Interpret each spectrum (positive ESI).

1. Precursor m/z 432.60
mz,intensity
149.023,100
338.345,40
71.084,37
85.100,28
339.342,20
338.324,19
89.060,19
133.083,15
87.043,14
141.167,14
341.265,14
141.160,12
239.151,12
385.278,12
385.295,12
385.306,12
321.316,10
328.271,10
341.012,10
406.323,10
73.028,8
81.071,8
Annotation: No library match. No formula scored well. By mass alone: 89.060 C4H9O2+, 73.028 C3H5O2+. Retention 18.9 min.

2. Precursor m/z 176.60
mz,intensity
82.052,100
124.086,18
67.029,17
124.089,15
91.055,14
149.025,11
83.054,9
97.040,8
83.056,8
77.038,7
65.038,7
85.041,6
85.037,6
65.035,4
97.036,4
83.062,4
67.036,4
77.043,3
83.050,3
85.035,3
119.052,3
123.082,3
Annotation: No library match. No formula scored well. Retention 19.0 min.

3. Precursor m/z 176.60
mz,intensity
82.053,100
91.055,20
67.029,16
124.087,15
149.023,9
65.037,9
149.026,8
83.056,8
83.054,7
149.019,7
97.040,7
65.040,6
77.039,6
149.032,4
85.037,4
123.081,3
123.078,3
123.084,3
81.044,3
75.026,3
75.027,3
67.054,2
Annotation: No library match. No formula scored well. Retention 19.0 min.

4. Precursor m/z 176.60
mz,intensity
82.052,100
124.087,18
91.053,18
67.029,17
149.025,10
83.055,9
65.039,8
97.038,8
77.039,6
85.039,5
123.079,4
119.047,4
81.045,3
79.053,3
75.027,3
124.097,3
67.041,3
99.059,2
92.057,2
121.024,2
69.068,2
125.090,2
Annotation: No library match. No formula scored well. Retention 19.0 min.

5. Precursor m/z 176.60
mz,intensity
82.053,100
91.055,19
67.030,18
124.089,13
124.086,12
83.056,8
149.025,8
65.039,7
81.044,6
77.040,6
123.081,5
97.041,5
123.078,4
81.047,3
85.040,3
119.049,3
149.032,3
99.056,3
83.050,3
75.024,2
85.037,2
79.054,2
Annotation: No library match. No formula scored well. Retention 19.0 min.

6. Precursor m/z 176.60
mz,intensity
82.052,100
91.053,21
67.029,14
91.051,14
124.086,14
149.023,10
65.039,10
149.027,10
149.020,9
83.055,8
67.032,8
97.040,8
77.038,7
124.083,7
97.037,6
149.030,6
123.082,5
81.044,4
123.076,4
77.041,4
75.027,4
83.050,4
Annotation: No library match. No formula scored well. Retention 19.0 min.

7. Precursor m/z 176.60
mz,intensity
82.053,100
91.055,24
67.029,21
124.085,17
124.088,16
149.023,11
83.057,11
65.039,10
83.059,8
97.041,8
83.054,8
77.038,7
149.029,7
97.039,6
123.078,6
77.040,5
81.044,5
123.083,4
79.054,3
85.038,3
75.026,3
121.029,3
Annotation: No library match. No formula scored well. Retention 19.0 min.

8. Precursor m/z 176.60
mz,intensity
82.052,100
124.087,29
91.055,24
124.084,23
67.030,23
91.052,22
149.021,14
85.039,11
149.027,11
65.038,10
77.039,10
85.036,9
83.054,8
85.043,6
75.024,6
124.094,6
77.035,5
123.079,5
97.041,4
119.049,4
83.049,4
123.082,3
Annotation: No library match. No formula scored well. Retention 19.0 min.

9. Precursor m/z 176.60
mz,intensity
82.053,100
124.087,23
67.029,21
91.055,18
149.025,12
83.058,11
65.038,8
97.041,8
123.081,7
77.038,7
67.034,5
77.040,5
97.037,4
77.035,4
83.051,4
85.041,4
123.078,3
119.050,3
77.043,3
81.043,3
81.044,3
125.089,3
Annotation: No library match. No formula scored well. Retention 19.1 min.

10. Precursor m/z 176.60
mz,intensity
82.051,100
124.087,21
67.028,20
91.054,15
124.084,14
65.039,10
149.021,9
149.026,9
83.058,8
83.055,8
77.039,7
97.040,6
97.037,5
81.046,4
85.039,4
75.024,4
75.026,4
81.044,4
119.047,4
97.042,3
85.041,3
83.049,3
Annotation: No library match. No formula scored well. Retention 19.1 min.

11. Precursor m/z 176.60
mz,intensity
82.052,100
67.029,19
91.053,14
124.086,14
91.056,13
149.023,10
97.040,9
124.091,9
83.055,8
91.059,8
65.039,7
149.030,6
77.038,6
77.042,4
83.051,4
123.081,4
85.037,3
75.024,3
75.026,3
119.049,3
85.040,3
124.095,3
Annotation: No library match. No formula scored well. Retention 19.1 min.

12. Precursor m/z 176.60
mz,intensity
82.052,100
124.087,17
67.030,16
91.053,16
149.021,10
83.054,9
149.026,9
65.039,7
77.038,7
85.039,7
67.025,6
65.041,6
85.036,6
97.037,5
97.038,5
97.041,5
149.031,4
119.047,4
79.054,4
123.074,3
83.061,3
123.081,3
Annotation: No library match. No formula scored well. Retention 19.1 min.

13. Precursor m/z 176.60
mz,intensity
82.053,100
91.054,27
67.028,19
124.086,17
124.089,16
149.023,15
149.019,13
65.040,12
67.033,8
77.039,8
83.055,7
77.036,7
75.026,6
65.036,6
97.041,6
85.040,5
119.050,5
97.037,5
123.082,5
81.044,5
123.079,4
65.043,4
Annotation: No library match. No formula scored well. Retention 19.1 min.

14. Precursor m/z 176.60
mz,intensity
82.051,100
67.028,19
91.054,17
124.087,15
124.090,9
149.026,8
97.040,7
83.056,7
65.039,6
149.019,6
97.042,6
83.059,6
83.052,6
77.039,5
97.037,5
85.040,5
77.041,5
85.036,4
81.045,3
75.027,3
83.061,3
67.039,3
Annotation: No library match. No formula scored well. Retention 19.2 min.

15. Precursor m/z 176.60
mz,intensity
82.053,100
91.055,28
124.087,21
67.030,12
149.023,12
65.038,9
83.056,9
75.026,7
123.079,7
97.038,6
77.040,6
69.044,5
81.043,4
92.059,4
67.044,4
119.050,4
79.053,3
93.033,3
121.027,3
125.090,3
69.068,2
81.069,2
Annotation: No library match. No formula scored well. Retention 19.2 min.

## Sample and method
Source given for the study: Water
Study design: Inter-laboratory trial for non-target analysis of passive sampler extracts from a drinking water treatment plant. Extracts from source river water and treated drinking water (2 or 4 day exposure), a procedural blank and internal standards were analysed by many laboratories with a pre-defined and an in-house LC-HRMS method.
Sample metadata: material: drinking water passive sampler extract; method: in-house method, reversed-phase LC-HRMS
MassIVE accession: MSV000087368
